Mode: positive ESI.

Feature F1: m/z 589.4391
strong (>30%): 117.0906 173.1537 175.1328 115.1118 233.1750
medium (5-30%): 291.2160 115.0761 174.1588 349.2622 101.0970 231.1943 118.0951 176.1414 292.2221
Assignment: Small ions: 115.0761 C6H11O2+, 101.0970 C6H13O+. Retention 8.9 min.

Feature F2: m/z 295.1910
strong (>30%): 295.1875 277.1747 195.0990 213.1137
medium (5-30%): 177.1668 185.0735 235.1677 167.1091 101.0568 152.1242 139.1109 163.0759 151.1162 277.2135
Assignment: Tentative composition C17H27O4+. A better scan would help confirm this. Much of the strong signal is not assigned to this ion. Retention 8.8 min.

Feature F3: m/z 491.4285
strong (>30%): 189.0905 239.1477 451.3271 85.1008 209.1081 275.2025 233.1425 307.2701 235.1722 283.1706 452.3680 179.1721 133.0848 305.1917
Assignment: Small ions: 85.1008 C6H13+. Retention 8.6 min.

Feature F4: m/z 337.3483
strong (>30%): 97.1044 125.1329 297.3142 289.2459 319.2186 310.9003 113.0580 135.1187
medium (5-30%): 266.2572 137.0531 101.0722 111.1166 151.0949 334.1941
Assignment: Small ions: 125.1329 C9H17+, 111.1166 C8H15+. Retention 8.7 min.

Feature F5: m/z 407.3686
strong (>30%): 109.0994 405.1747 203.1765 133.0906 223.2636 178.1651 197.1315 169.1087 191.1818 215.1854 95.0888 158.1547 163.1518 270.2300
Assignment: Small ions: 158.1547 C9H20NO+. Retention 8.8 min.

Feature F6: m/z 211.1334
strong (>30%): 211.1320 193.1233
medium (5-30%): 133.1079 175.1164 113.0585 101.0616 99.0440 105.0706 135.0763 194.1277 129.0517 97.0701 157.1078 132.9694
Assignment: Tentative composition C12H19O3+. Retention 8.8 min.

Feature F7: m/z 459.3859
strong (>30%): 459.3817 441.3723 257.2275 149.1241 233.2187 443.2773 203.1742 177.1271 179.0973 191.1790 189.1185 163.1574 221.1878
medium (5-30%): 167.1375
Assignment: Tentative composition C30H51O3+. A better scan would help confirm this. Much of the strong signal is not assigned to this ion. Retention 8.8 min.

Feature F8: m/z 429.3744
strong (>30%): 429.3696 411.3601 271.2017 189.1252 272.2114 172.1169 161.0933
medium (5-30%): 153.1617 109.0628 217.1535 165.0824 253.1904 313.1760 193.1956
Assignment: Tentative composition C29H49O2+. Much of the strong signal is not assigned to this ion. Retention 8.9 min.

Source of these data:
Species: Homo sapiens
Mass spectrometer: maXis
Study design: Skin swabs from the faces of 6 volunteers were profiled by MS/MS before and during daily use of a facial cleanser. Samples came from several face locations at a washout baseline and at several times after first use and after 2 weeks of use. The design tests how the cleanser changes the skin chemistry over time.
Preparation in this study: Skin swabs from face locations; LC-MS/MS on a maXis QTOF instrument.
This injection: time: day 14, 24 hours after use; treatment: Colgate facial cleanser; material: facial skin swab
Data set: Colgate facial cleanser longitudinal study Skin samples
